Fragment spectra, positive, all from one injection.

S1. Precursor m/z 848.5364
117.0550: 85 = C5H9O3+, 239.0916: 136 = C12H15O5+, 291.2684: 200 = C20H35O+, 299.1116: 63 = C14H19O7+, 365.3050: 80 = C23H41O3+, 411.3266: 65 = C28H43O2+, 429.3380: 61 = C28H45O3+, 485.3623: 161, 503.3737: 1000 = C31H51O5+, 545.3856: 60, 563.3942: 693 = C33H55O7+, 728.4059: 77, 788.4305: 90, 848.5435: 111 = precursor
Identity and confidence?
C43H78NO15+; most likely C43H74O15 as [M+NH4]+. No structure assigned. RT 8.1 min.

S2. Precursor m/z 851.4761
147.0444: 16, 239.0908: 19, 317.2844: 34 = C22H37O+, 529.3898: 52 = C33H53O5+, 551.3715: 63 = C33H52NaO5+, 611.3918: 258 = C35H56NaO7+, 671.4127: 478 = C37H60NaO9+, 717.4146: 13, 731.4341: 591, 791.4550: 640 = C41H68NaO13+ loss of C2H4O2, 851.4761: 1000 = precursor
Which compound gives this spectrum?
C43H72NaO15+; most likely C43H72O15 as [M+Na]+. No structure assigned. RT 8.2 min.

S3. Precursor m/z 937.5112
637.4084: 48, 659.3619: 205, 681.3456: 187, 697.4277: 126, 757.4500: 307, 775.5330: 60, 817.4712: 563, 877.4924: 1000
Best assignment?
Neutral losses: C2H4O2 to 877.4924, C6H12O6 to 757.4500. RT 8.3 min.

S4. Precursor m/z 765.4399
81.0702: 18, 95.0860: 17, 97.1012: 14, 109.1023: 15, 213.0768: 20, 233.9114: 15, 307.8283: 17, 503.3725: 29, 525.3557: 102 = C31H50NaO5+, 585.3759: 374 = C33H54NaO7+, 624.5099: 60, 645.3975: 557, 705.4181: 680 = C37H62NaO11+ loss of C2H4O2, 765.4395: 1000 = precursor
Annotation?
C39H66NaO13+; most likely C39H66O13 as [M+Na]+. No structure assigned. RT 8.1 min.

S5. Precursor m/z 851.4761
147.0440: 16, 317.2835: 29 = C22H37O+, 529.3943: 50, 551.3731: 51 = C33H52NaO5+, 611.3940: 188 = C35H56NaO7+, 671.4135: 440 = C37H60NaO9+, 731.3015: 18, 731.4343: 577, 791.4551: 585 = C41H68NaO13+ loss of C2H4O2, 851.4766: 1000 = precursor
What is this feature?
C43H72NaO15+; most likely C43H72O15 as [M+Na]+. No structure assigned. RT 8.2 min.

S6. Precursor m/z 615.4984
67.0551: 84 = C5H7+, 81.0706: 148 = C6H9+, 95.0861: 155 = C7H11+, 109.1016: 116 = C8H13+, 121.1016: 91 = C9H13+, 135.1171: 89 = C10H15+, 147.1169: 82 = C11H15+, 261.2216: 151 = C18H29O+, 335.2585: 156 = C21H35O3+, 337.2740: 241 = C21H37O3+, 339.2902: 79 = C21H39O3+, 539.2427: 292, 597.4879: 140 = C39H65O4+ loss of H2O, 615.4986: 1000 = precursor
Which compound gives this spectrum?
Composition C39H67O5+; not identified further. RT 8.2 min.

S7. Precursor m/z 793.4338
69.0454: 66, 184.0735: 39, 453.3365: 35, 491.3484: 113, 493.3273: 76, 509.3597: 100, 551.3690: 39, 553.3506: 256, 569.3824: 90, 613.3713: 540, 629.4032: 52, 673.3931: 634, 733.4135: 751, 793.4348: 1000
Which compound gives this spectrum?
Neutral losses: C2H4O2 to 733.4135, C6H12O6 to 613.3713. Small ions: 69.0454 C3H5N2+. RT 8.2 min.

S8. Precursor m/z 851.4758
147.0442: 18, 317.2845: 29 = C22H37O+, 529.3901: 56 = C33H53O5+, 551.3717: 44 = C33H52NaO5+, 611.3914: 195 = C35H56NaO7+, 657.3945: 14, 671.4133: 432 = C37H60NaO9+, 731.4341: 530, 791.4551: 642 = C41H68NaO13+ loss of C2H4O2, 851.4762: 1000 = precursor
Annotation?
C43H72NaO15+; most likely C43H72O15 as [M+Na]+. No structure assigned. RT 8.2 min.

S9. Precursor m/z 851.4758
239.0921: 18, 317.2850: 30 = C22H37O+, 529.3923: 39, 551.3717: 43 = C33H52NaO5+, 589.4115: 16, 611.3917: 175 = C35H56NaO7+, 671.4127: 365 = C37H60NaO9+, 731.3034: 16, 731.4343: 444, 791.4553: 536 = C41H68NaO13+ loss of C2H4O2, 851.4767: 1000 = precursor
Which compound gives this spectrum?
C43H72NaO15+; most likely C43H72O15 as [M+Na]+. No structure assigned. RT 8.2 min.

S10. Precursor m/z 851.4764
317.2831: 30, 529.3911: 50 = C33H53O5+, 551.3716: 35 = C33H52NaO5+, 611.3915: 200 = C35H56NaO7+, 657.3986: 15, 671.4130: 406 = C37H60NaO9+, 731.4340: 532, 791.4551: 596 = C41H68NaO13+ loss of C2H4O2, 851.4763: 1000 = precursor
What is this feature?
C43H72NaO15+; most likely C43H72O15 as [M+Na]+. No structure assigned. RT 8.1 min.

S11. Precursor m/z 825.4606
239.0895: 13, 291.2680: 26 = C20H35O+, 503.3775: 43, 525.3550: 30 = C31H50NaO5+, 585.3759: 170 = C33H54NaO7+, 645.3976: 391 = C35H58NaO9+, 705.4186: 534, 765.4399: 624 = C39H66NaO13+ loss of C2H4O2, 825.4605: 1000 = precursor
Identity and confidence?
Tentative composition C41H70NaO15+. RT 8.1 min.

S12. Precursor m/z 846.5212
117.0549: 63 = C5H9O3+, 147.0441: 44 = C9H7O2+, 239.0913: 128 = C12H15O5+, 299.1125: 49 = C14H19O7+, 317.2839: 275 = C22H37O+, 369.3152: 52 = C26H41O+, 391.3206: 64 = C25H43O3+, 437.3419: 71 = C30H45O2+, 455.3512: 41 = C30H47O3+, 511.3785: 203, 529.3891: 1000 = C33H53O5+, 571.3994: 113, 589.4102: 415 = C35H57O7+, 631.4212: 101
Annotation?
C43H76NO15+; most likely C43H72O15 as [M+NH4]+. No structure assigned. Another ion of the same compound would help confirm this. RT 8.2 min.

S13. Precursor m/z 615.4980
67.0549: 77 = C5H7+, 81.0706: 157 = C6H9+, 95.0861: 181 = C7H11+, 109.1016: 129 = C8H13+, 121.1015: 92 = C9H13+, 123.1171: 83 = C9H15+, 135.1170: 93 = C10H15+, 261.2213: 156 = C18H29O+, 335.2583: 167 = C21H35O3+, 337.2742: 229 = C21H37O3+, 339.2892: 77 = C21H39O3+, 539.2419: 390, 597.4890: 163 = C39H65O4+ loss of H2O, 615.4982: 1000 = precursor
Which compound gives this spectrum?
Composition C39H67O5+; not identified further. RT 8.2 min.

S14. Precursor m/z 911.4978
291.2685: 19, 343.3003: 12, 529.3929: 29, 551.3719: 16, 611.3922: 93 = C35H56NaO7+, 671.4131: 192 = C37H60NaO9+, 731.3026: 11, 731.4343: 342 = C39H64NaO11+, 791.4552: 427, 851.4763: 538 = C43H72NaO15+ loss of C2H4O2, 911.4979: 1000 = precursor
Annotation?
Tentative composition C45H76NaO17+. RT 8.1 min.

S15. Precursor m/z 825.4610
168.0667: 20, 239.0907: 24 = C12H15O5+, 259.7320: 20, 291.2689: 26 = C20H35O+, 503.3732: 34, 525.3557: 31 = C31H50NaO5+, 585.3762: 199 = C33H54NaO7+, 645.3981: 420 = C35H58NaO9+, 645.5072: 23, 673.6044: 21, 705.4191: 541, 747.6127: 24, 765.4388: 526 = C39H66NaO13+ loss of C2H4O2, 825.4609: 1000 = precursor
Identity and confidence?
Tentative composition C41H70NaO15+. RT 8.1 min.

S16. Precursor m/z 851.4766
69.0454: 15, 81.0704: 12, 109.1017: 11, 239.0919: 12, 317.2836: 25 = C22H37O+, 529.3930: 37, 551.3727: 41 = C33H52NaO5+, 611.3925: 177 = C35H56NaO7+, 671.2973: 14, 671.4133: 417 = C37H60NaO9+, 731.4344: 552, 791.4555: 554 = C41H68NaO13+ loss of C2H4O2, 851.4764: 1000 = precursor
Which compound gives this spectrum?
C43H72NaO15+; most likely C43H72O15 as [M+Na]+. No structure assigned. RT 8.1 min.

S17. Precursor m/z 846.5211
117.0549: 74 = C5H9O3+, 121.0650: 47 = C8H9O+, 147.0438: 45 = C9H7O2+, 239.0916: 126 = C12H15O5+, 317.2840: 264 = C22H37O+, 369.3148: 63 = C26H41O+, 391.3203: 59 = C25H43O3+, 437.3417: 69 = C30H45O2+, 455.3514: 44 = C30H47O3+, 511.3783: 228, 529.3891: 1000 = C33H53O5+, 571.3994: 107, 589.4101: 422 = C35H57O7+, 631.4196: 112
Annotation?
C43H76NO15+; most likely C43H72O15 as [M+NH4]+. No structure assigned. Another ion of the same compound would help confirm this. RT 8.1 min.

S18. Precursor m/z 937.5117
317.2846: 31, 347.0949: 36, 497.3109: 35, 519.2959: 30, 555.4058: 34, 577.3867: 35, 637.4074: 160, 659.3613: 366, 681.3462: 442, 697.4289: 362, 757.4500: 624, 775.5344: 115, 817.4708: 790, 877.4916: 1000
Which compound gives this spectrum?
Neutral losses: C2H4O2 to 877.4916, C6H12O6 to 757.4500. RT 8.3 min.

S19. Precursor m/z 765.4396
121.0287: 15, 213.0758: 17, 317.2835: 22, 503.3748: 41 = C31H51O5+, 525.3558: 102 = C31H50NaO5+, 585.3762: 417 = C33H54NaO7+, 624.5054: 16, 645.3975: 575, 705.4186: 608 = C37H62NaO11+ loss of C2H4O2, 765.4395: 1000 = precursor
What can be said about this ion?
C39H66NaO13+; most likely C39H66O13 as [M+Na]+. No structure assigned. RT 8.1 min.

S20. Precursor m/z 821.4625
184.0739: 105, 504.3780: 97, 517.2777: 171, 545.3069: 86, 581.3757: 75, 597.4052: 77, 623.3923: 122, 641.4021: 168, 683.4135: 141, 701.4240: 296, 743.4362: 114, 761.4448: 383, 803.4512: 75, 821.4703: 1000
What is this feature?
Neutral losses: H2O to 803.4512, C2H4O2 to 761.4448, C6H12O6 to 641.4021. RT 8.1 min.

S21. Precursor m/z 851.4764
100.0275: 17, 118.9235: 18, 206.2479: 16, 328.6915: 19, 399.1280: 23, 472.8192: 17, 529.3901: 43 = C33H53O5+, 551.3734: 28 = C33H52NaO5+, 611.3934: 201 = C35H56NaO7+, 671.4124: 374 = C37H60NaO9+, 717.4172: 20, 731.4340: 444, 791.4550: 564 = C41H68NaO13+ loss of C2H4O2, 851.4759: 1000 = precursor
Which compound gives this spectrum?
C43H72NaO15+; most likely C43H72O15 as [M+Na]+. No structure assigned. RT 8.3 min.

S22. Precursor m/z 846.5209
117.0549: 66 = C5H9O3+, 195.1021: 43 = C11H15O3+, 239.0915: 116 = C12H15O5+, 299.1125: 47 = C14H19O7+, 317.2842: 260 = C22H37O+, 369.3152: 70 = C26H41O+, 391.3211: 61 = C25H43O3+, 437.3416: 76 = C30H45O2+, 455.3506: 45 = C30H47O3+, 511.3789: 192, 529.3893: 1000 = C33H53O5+, 571.4005: 117, 589.4104: 426 = C35H57O7+, 631.4203: 98
Annotation?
C43H76NO15+; most likely C43H72O15 as [M+NH4]+. No structure assigned. Another ion of the same compound would help confirm this. RT 8.2 min.

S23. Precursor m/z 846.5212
95.0860: 40, 117.0549: 60 = C5H9O3+, 239.0916: 123 = C12H15O5+, 299.1128: 46 = C14H19O7+, 317.2841: 271 = C22H37O+, 369.3154: 46 = C26H41O+, 391.3217: 60 = C25H43O3+, 437.3419: 65 = C30H45O2+, 455.3526: 43 = C30H47O3+, 511.3786: 184, 529.3893: 1000 = C33H53O5+, 571.3989: 97, 589.4103: 436 = C35H57O7+, 631.4205: 93
Best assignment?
C43H76NO15+; most likely C43H72O15 as [M+NH4]+. No structure assigned. Another ion of the same compound would help confirm this. RT 8.2 min.

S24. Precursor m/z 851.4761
121.0651: 15, 121.8589: 18, 147.0443: 21, 317.2824: 24 = C20H38NaO+, 511.3771: 21, 529.3896: 55, 551.3740: 47 = C33H52NaO5+, 589.4179: 18, 611.3901: 187 = C35H56NaO7+, 611.4780: 18, 671.4135: 412 = C37H60NaO9+, 731.4341: 585, 791.4543: 604 = C41H68NaO13+ loss of C2H4O2, 851.4761: 1000 = precursor
Identity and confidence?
C43H72NaO15+; most likely C43H72O15 as [M+Na]+. No structure assigned. RT 8.2 min.

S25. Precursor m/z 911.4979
291.2679: 24 = C20H35O+, 529.3867: 20, 551.3726: 17, 611.3926: 79 = C35H56NaO7+, 671.2982: 11, 671.4139: 197 = C37H60NaO9+, 731.4340: 333 = C39H64NaO11+, 791.4551: 422, 851.4764: 520 = C43H72NaO15+ loss of C2H4O2, 911.4974: 1000 = precursor
Identity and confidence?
Tentative composition C45H76NaO17+. RT 8.1 min.

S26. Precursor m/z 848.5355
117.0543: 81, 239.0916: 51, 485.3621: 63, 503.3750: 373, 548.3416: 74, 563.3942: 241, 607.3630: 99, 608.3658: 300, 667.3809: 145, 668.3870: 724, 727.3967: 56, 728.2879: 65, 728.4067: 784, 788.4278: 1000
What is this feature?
Tentative composition C43H78NO15+. This scan alone may not settle the call. RT 8.1 min.

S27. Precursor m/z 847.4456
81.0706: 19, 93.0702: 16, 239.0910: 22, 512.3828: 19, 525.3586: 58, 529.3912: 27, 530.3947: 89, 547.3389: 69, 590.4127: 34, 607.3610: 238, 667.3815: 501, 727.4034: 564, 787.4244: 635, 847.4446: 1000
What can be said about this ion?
Neutral losses: C2H4O2 to 787.4244, C6H12O6 to 667.3815. RT 8.1 min.

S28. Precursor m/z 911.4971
291.2677: 14, 529.3883: 24, 551.3682: 16, 611.3923: 88 = C35H56NaO7+, 671.4125: 184 = C37H60NaO9+, 731.4343: 320 = C39H64NaO11+, 747.7477: 13, 777.4382: 12, 791.4551: 443, 851.3107: 15, 851.4761: 513 = C43H72NaO15+ loss of C2H4O2, 911.4973: 1000 = precursor
What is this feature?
Tentative composition C45H76NaO17+. RT 8.2 min.

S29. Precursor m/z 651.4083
131.0855: 11, 184.0727: 13, 207.0618: 12, 231.0984: 26 = C12H16NaO3+, 267.0826: 19, 291.1201: 48 = C14H20NaO5+, 317.2092: 27 = C18H30NaO3+, 351.1388: 13, 471.3452: 45 = C28H48NaO4+, 487.3729: 15, 531.3649: 119 = C30H52NaO6+, 547.4005: 20 = C33H55O6+, 591.3873: 289 = C32H56NaO8+ loss of C2H4O2, 651.4050: 1000 = precursor
Which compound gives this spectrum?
Tentative composition C34H60NaO10+. RT 8.3 min.

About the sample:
Sample origin: Betula populifolia
Instrument: Orbitrap Fusion
Material: flower
Setting: botanical garden, adult live plants
Study: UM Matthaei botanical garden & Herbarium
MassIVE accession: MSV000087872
